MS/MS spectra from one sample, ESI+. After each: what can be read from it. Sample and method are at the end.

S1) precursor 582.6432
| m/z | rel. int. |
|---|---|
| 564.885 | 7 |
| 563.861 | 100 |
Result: Reads as inorganic or metal-containing ion. This scan alone may not settle the call. tR 26.6 min.

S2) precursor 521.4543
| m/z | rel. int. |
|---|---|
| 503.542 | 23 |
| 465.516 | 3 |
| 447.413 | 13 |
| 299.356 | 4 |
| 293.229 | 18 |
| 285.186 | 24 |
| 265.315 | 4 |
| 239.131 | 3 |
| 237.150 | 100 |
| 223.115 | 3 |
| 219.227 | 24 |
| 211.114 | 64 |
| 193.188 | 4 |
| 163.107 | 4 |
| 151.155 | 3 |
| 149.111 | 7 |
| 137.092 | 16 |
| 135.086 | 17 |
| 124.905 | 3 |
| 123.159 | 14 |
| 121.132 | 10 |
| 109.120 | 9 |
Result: Ion formula C33H61O4+; adduct and structure open. This scan alone may not settle the call. tR 26.9 min.

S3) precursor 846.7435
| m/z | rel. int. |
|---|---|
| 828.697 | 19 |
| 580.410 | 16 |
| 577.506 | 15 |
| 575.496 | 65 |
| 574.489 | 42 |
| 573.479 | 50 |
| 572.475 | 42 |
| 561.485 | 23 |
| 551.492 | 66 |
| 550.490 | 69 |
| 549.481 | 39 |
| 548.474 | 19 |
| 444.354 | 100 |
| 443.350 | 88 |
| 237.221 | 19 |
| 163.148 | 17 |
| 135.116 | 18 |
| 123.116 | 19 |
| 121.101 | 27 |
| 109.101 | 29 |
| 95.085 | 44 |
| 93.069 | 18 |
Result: Ion formula probably C53H98NO6+. The selected precursor is its M+2 isotope peak. tR 27.1 min.

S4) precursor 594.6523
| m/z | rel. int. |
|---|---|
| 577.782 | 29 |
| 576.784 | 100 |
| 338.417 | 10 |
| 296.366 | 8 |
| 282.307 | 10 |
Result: Ion formula probably C40H84NO+. This scan alone may not settle the call. tR 27.0 min.

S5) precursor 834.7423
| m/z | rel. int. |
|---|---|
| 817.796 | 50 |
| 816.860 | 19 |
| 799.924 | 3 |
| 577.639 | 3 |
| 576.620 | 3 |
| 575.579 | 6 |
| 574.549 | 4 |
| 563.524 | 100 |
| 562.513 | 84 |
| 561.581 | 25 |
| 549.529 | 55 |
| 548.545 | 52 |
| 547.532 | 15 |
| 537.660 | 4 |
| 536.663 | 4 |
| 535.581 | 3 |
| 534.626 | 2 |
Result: Ion formula probably C52H98NO6+. The selected precursor is its M+2 isotope peak. tR 27.1 min.

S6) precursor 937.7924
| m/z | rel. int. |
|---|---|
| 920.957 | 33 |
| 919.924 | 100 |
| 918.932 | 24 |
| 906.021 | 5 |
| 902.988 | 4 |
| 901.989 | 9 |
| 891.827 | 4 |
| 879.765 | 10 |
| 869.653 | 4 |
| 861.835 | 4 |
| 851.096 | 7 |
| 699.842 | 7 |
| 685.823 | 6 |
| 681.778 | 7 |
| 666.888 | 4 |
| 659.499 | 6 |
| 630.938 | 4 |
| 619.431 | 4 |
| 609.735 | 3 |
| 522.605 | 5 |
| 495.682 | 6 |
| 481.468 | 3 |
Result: Ion formula probably C59H105N2O6+. This ion alone may not settle the call. tR 27.1 min.

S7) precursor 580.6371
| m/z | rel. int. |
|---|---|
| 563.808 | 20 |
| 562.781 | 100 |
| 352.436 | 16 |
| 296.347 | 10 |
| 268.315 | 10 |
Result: Reads as inorganic or metal-containing ion. This scan alone may not settle the call. tR 26.4 min.

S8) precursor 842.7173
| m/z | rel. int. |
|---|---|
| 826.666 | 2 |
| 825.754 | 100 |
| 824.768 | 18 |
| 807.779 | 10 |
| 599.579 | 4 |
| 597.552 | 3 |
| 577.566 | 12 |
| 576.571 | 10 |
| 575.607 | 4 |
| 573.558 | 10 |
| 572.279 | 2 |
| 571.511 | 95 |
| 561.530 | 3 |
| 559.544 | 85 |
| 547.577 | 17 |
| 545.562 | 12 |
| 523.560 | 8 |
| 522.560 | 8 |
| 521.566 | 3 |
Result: Ion formula probably C53H96NO6+. This scan alone may not settle the call. tR 26.4 min.

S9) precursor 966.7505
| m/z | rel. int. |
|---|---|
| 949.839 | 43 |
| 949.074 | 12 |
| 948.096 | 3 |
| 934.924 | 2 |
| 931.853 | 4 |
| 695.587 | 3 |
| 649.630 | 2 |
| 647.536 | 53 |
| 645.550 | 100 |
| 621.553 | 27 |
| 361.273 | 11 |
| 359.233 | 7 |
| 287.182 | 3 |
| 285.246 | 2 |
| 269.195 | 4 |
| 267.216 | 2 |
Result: Ion formula probably C63H100NO6+. This scan alone may not settle the call. tR 26.2 min.

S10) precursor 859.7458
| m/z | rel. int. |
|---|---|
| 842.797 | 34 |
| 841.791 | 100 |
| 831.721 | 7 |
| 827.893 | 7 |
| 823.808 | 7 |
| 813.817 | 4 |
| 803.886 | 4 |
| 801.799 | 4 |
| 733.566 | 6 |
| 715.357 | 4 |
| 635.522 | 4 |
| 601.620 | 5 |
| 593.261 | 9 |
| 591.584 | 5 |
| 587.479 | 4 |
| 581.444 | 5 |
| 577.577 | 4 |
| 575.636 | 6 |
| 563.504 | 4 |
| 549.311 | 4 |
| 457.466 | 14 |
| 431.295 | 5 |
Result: Ion formula probably C53H99N2O6+. This ion alone may not settle the call. tR 26.8 min.

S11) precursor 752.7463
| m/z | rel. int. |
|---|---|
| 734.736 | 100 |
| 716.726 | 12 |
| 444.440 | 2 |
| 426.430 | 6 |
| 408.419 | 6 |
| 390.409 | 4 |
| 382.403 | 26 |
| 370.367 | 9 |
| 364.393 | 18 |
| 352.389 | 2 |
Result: Tentatively the lipid Cer 48:0;O3 (C48H97NO4, [M+H]+). tR 26.9 min.
Fragment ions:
- 734.736 = C48H96NO3+ (H2O lost)
- 716.726 = C48H94NO2+ (2 H2O lost)
- 426.430 = C27H56NO2+
- 408.419 = C27H54NO+
- 390.409 = C27H52N+
- 382.403 = C25H52NO+
- 370.367 = C23H48NO2+
- 364.393 = C25H50N+

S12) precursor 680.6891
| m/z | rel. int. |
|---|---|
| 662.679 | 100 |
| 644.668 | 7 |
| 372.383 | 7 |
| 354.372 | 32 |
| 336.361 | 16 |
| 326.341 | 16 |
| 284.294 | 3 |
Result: Likely the lipid Cer 44:0;O2 (C44H89NO3, [M+H]+). tR 26.2 min.
Fragment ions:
- 662.679 = C44H88NO2+ (H2O lost)
- 644.668 = C44H86NO+ (2 H2O lost)
- 372.383 = C23H50NO2+
- 354.372 = C23H48NO+
- 336.361 = C23H46N+
- 326.341 = C21H44NO+

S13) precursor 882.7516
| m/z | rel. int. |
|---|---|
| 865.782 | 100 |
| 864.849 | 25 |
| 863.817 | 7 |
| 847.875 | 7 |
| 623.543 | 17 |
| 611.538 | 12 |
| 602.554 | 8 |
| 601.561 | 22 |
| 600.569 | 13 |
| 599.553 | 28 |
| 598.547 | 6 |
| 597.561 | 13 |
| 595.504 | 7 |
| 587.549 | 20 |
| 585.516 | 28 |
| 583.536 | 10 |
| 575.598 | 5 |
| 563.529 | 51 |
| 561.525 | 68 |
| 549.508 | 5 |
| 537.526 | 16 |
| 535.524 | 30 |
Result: Ion formula probably C56H100NO6+. tR 27.1 min.

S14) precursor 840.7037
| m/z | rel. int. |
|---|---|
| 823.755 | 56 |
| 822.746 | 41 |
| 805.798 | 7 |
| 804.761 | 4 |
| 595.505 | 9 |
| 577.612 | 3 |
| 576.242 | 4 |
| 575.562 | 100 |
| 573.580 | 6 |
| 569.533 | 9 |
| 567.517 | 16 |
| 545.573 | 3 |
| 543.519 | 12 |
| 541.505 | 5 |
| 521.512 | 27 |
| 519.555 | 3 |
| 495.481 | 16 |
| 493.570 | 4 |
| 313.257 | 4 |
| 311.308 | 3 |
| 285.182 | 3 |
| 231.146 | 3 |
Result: Ion formula probably C53H94NO6+. tR 26.6 min.

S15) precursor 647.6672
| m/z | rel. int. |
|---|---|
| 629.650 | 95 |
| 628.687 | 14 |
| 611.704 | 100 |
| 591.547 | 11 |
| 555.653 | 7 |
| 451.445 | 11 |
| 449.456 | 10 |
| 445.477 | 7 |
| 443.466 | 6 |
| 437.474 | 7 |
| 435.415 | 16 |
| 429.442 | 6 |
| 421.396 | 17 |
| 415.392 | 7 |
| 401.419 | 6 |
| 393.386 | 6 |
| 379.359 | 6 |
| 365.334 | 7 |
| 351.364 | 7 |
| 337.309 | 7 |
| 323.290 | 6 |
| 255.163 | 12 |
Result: Ion formula probably C44H87O2+. tR 26.9 min.

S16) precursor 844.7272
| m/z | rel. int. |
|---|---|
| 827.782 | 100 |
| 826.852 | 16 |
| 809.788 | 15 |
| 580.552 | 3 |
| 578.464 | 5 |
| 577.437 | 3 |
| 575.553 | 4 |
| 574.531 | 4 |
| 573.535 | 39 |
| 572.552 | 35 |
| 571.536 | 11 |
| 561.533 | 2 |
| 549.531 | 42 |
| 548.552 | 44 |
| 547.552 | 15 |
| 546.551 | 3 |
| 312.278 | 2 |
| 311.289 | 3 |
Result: Ion formula probably C53H96NO6+. The selected precursor is its M+2 isotope peak. tR 26.5 min.

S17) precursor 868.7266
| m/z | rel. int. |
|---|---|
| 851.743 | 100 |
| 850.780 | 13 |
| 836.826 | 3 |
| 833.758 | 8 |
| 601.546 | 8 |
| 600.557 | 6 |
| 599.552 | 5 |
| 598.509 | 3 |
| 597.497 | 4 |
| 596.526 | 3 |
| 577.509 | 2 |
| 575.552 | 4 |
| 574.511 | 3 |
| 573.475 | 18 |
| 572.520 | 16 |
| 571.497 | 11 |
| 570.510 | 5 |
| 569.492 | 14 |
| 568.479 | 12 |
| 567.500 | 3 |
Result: Ion formula probably C55H96NO6+. The selected precursor is its M+2 isotope peak. tR 26.3 min.

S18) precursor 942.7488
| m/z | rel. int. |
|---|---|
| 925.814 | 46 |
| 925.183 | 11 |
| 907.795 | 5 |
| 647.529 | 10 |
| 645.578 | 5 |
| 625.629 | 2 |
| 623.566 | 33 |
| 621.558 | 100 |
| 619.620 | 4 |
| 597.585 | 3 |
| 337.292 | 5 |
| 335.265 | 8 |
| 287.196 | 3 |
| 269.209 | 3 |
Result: Ion formula probably C61H100NO6+. This scan alone may not settle the call. tR 26.3 min.

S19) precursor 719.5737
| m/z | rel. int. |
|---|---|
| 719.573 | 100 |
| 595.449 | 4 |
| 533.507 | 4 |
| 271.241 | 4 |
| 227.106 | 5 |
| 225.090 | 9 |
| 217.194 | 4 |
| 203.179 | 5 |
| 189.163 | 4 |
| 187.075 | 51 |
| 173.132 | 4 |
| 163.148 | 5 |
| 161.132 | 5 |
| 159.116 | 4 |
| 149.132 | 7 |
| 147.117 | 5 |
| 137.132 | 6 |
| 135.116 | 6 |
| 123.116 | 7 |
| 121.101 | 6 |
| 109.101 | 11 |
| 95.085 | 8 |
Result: Ion C51H75O2+, likely [M+H]+ of C51H74O2; structure open. Class: Prenol lipids. tR 26.4 min.
Candidates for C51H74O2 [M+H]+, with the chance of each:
- CC(C)=CCCC(C)=CCCC(C)=CCCC(C)=CCCC(C)=CCCC(C)=CCCC(C)=CCCC(C)CCC1=C(C)C(=O)c2ccccc2C1=O (0.29)
- something else (0.71)
Fragment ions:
- 719.573 = C51H75O2+ (precursor)
- 595.449 = C42H59O2+
- 533.507 = C39H65+
- 271.241 = C20H31+
- 227.106 = C15H15O2+
- 225.090 = C15H13O2+
- 217.194 = C16H25+
- 203.179 = C15H23+
- 189.163 = C14H21+
- 187.075 = C12H11O2+
- 173.132 = C13H17+
- 163.148 = C12H19+
- 161.132 = C12H17+
- 159.116 = C12H15+
- 149.132 = C11H17+
- 147.117 = C11H15+
- 137.132 = C10H17+
- 135.116 = C10H15+
- 123.116 = C9H15+
- 121.101 = C9H13+
- 109.101 = C8H13+
- 95.085 = C7H11+

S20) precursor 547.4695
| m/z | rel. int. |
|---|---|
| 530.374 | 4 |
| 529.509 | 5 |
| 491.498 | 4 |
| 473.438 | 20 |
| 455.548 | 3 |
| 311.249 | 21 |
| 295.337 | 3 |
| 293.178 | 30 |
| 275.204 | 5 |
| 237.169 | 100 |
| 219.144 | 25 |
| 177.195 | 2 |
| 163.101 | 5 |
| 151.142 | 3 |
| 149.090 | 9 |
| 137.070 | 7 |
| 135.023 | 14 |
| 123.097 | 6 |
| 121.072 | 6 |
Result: Ion formula C35H63O4+; adduct and structure open. This scan alone may not settle the call. Some main peaks are unassigned, so the spectrum may be mixed. tR 26.8 min.

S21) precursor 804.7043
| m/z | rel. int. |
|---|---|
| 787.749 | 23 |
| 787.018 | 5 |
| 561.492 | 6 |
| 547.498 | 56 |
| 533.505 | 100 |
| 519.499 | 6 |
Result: Ion formula probably C50H94NO6+. This scan alone may not settle the call. tR 26.5 min.

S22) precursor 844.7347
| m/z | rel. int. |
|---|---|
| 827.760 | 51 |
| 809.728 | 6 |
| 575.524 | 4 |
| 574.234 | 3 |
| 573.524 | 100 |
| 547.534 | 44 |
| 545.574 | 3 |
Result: Ion formula probably C53H98NO6+. tR 26.9 min.
Fragment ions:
- 573.524 = C38H69O3+

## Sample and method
Source given for the study: soil microbial community
Acquired on: LTQ Orbitrap Velos Pro
Time: 90 min after wet-up
Treatment: rewetting with water to 19% gravimetric water
Material: arid grassland soil
Method: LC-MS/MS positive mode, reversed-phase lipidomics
Data set: Influence of drought and wet-up on the soil lipidome (PNNL Soils SFA)
